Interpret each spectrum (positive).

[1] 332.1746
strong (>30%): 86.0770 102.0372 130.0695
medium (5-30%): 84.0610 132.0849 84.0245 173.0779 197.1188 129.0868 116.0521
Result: Formula: undetermined. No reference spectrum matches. Retention 2.2 min.

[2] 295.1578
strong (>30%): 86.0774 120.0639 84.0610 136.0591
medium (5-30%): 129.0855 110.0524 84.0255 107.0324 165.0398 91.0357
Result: Formula: undetermined. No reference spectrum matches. Retention 2.3 min.

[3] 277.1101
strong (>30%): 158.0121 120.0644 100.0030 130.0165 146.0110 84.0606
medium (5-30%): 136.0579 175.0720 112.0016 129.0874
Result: Formula: undetermined. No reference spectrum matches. Retention 2.1 min.

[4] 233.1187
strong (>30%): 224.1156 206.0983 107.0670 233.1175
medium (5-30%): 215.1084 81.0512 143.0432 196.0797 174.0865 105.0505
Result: Mass differences fit H2O to 215.1084. Formula: undetermined. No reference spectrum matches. Retention 4.7 min.

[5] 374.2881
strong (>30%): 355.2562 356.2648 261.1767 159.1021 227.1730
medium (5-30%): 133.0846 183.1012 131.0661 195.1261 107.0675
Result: By mass alone: 159.1021 C8H15O3+. Formula: undetermined. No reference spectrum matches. Retention 5.5 min.

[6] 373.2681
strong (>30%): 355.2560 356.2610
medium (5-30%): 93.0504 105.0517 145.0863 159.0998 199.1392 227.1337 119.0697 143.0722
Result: Tentative composition C19H37N2O5+. This scan alone may not settle the call. Retention 5.4 min.

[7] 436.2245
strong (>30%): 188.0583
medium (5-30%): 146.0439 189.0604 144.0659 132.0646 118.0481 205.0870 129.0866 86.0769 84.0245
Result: By mass alone: 144.0659 C6H10NO3+, 132.0646 C5H10NO3+. Formula: undetermined. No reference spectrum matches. Retention 2.1 min.

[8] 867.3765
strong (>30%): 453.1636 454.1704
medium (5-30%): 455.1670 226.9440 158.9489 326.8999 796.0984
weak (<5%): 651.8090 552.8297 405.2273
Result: Tentative composition C44H60NaO16+. Retention 5.3 min.
Peak formulas, by exact mass: m/z 405.2273 C23H33O6+

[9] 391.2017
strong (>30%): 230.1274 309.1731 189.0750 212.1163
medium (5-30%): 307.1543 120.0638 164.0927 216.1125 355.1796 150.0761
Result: Mass differences fit 2 H2O to 355.1796. Formula: undetermined. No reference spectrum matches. Retention 2.2 min.

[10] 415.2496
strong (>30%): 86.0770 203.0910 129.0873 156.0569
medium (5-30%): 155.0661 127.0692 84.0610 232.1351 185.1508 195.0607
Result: Formula: undetermined. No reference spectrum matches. Retention 2.2 min.

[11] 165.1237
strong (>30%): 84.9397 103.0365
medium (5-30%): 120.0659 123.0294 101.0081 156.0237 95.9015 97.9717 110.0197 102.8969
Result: Mass differences fit C2H7N to 120.0659. By mass alone: 120.0659 C4H10NO3+. Formula: undetermined. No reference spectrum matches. Retention 4.3 min.

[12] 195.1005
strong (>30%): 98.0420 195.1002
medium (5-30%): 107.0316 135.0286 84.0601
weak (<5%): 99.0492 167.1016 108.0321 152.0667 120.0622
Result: Tentative composition C11H15O3+. This scan alone may not settle the call. Some main peaks are unassigned, so the spectrum may be mixed. Retention 2.1 min.

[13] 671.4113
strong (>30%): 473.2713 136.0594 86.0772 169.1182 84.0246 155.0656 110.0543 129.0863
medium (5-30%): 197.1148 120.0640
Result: Tentative composition C35H55N6O7+. This scan alone may not settle the call. Retention 3.2 min.
Candidates for C35H54N6O7 [M+H]+, with the chance of each: CC(C)CC(NC(=O)C(Cc1ccccc1)NC(=O)C1CCCN1C(=O)C1CCCN1C(=O)C(NC(=O)C(N)C(C)C)C(C)C)C(=O)O: 0.11; none of these: 0.89
Peak formulas, by exact mass: m/z 155.0656 C3H11N2O5+; m/z 197.1148 C7H13N6O+; m/z 473.2713 C20H37N6O7+

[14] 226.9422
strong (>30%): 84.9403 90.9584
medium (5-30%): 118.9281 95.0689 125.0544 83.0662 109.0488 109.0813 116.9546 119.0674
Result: Formula: undetermined. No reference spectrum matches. Retention 5.5 min.

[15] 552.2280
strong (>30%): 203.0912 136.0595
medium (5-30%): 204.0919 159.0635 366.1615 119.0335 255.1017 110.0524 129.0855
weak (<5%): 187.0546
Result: Ion C24H34N5O10+, likely [M+H]+ of C24H33N5O10; structure open. This scan alone may not settle the call. Retention 2.1 min.
Candidates for C24H33N5O10 [M+H]+, with the chance of each: CC(NC(=O)C(N)CC(=O)O)C(=O)NC(Cc1ccc(O)cc1)C(=O)N1CCCC1C(=O)NC(CO)C(=O)O: 0.44; none of these: 0.56
Peak formulas, by exact mass: m/z 119.0335 C4H7O4+; m/z 203.0912 C9H15O5+; m/z 255.1017 C16H15O3+; m/z 366.1615 C12H24N5O8+

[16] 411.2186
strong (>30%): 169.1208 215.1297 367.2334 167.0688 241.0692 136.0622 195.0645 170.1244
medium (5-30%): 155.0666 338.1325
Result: Ion C23H28FN4O2+, likely [M+H]+ of C23H27FN4O2; structure open. Retention 3.0 min.

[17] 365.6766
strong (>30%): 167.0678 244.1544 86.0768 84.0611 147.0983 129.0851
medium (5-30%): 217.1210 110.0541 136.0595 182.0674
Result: Formula: undetermined. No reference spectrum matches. Retention 2.5 min.

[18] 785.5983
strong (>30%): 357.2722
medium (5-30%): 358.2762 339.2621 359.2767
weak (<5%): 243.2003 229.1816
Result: Tentative composition C48H81O8+. Some main peaks are unassigned, so the spectrum may be mixed. Retention 5.6 min.

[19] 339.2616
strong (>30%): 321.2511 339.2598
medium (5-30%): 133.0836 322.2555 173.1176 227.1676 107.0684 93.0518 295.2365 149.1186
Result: Mass differences fit H2O to 321.2511. By mass alone: 173.1176 C9H17O3+. Formula: undetermined. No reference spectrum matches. Retention 5.7 min.

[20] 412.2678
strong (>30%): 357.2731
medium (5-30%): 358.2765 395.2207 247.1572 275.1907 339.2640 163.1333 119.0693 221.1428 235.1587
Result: By mass alone: 163.1333 C8H19O3+, 119.0693 C5H11O3+. Formula: undetermined. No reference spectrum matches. Retention 5.8 min.

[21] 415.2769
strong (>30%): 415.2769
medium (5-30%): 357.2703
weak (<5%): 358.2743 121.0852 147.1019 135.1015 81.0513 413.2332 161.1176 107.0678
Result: By mass alone: 161.1176 C8H17O3+, 147.1019 C7H15O3+, 135.1015 C6H15O3+, 121.0852 C5H13O3+. Formula: undetermined. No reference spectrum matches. Retention 5.7 min.

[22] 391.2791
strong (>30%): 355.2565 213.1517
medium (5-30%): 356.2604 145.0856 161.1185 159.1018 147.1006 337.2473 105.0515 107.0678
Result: Mass differences fit 2 H2O to 355.2565, 3 H2O to 337.2473. By mass alone: 159.1018 C8H15O3+. Formula: undetermined. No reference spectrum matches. Retention 4.6 min.

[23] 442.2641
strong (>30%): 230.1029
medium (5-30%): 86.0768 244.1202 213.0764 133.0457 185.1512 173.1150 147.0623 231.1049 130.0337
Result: Tentative composition C20H36N5O6+. This scan alone may not settle the call. Retention 2.0 min.

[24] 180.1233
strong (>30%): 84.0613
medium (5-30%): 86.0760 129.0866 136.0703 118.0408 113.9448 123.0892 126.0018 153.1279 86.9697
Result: Formula: undetermined. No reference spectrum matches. Retention 2.2 min.

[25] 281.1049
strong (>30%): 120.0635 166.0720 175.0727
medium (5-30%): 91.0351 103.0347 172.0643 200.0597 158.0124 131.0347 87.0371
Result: Probably not a sample metabolite as such: magnesium adduct ion, MgC11H19N3O2S+. Retention 2.0 min.

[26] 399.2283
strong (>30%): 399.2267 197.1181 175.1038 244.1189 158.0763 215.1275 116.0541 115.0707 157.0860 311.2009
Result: Tentative composition C23H31N2O4+. Retention 2.2 min.

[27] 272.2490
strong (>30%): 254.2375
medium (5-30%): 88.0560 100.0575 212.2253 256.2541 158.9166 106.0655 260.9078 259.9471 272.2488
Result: Mass differences fit H2O to 254.2375. Formula: undetermined. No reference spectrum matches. Retention 4.3 min.

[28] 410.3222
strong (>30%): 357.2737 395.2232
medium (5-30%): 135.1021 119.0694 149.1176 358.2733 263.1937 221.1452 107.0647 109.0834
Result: By mass alone: 149.1176 C7H17O3+, 135.1021 C6H15O3+, 119.0694 C5H11O3+. Formula: undetermined. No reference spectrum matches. Retention 5.8 min.

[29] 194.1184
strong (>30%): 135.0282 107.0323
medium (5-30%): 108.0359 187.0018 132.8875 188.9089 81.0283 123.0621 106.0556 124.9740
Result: Composition C11H16NO2+; not identified further. This scan alone may not settle the call. Some main peaks are unassigned, so the spectrum may be mixed. Retention 4.4 min.

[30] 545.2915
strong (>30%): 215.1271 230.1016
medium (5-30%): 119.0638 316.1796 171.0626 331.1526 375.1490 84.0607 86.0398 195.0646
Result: Tentative composition C23H41N6O9+. This scan alone may not settle the call. Retention 2.3 min.
Peak formulas, by exact mass: m/z 195.0646 C10H11O4+; m/z 215.1271 C11H19O4+; m/z 230.1016 C10H16NO5+; m/z 316.1796 C18H24N2O3+•; m/z 375.1490 C14H23N4O8+

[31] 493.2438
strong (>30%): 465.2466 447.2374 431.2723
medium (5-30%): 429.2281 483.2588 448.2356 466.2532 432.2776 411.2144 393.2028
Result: Tentative composition C27H33N4O5+. This scan alone may not settle the call. Retention 4.7 min.

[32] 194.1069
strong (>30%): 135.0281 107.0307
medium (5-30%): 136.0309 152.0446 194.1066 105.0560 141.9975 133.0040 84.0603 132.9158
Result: Formula: undetermined. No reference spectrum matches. Retention 5.1 min.

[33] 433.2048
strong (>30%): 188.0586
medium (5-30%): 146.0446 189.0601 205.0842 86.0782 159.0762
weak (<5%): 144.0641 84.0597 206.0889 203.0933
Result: Tentative composition C19H30N4NaO6+. Another ion of the same compound would help confirm this. Retention 2.1 min.
Peak formulas, by exact mass: m/z 146.0446 C5H8NO4+; m/z 159.0762 C6H11N2O3+; m/z 205.0842 C10H14NaO3+

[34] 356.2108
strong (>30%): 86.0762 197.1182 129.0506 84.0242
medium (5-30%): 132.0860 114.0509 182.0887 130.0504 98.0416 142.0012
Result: By mass alone: 130.0504 C5H8NO3+. Formula: undetermined. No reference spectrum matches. Retention 3.0 min.

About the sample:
Acquired on: maXis
Study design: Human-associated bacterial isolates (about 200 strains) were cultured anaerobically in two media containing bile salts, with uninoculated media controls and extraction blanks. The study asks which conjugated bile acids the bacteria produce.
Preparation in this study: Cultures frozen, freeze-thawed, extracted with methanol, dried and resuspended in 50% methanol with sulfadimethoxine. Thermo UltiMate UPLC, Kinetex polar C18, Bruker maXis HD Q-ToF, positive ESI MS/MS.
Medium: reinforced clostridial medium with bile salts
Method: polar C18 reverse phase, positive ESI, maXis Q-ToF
Time: 72 h anaerobic incubation
Run type: medium control
Strain: Prevotella buccae D17
Extract: methanol
Study: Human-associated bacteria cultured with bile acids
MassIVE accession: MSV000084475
